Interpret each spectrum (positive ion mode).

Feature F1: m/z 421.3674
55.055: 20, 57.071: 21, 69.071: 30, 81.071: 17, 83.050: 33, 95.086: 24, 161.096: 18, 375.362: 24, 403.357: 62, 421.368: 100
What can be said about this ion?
Neutral losses: H2O to 403.357, CH2O2 to 375.362. Assigned ions: 403.357 C27H47O2+, 95.086 C7H11+, 83.050 C5H7O+, 69.071 C5H9+. Ion C27H49O3+, likely [M+H]+ of C27H48O3; structure open. Energy setting: 27.5.

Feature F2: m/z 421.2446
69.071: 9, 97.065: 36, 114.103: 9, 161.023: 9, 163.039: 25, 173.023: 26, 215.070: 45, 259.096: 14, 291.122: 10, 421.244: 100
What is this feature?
Fragments with one fitting formula: 114.103 C5H12N3+, 97.065 C6H9O+. Ranked ion formulas (unconfirmed): C21H33N4O5+, score 0.16. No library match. Energy setting: 27.5.

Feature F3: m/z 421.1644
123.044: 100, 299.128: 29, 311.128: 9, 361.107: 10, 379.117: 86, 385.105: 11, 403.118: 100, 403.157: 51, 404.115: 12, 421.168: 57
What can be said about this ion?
Neutral losses: C3H6 to 379.117. Fragments with one fitting formula: 123.044 C7H7O2+. No confident formula. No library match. Energy setting: 27.5.

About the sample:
Organism listed for the study: Ormosia hosiei
Mass spectrometer: Q Exactive
Title: Reference metabolome of Ormosia hosiei, several tissues, redundant spectra removed
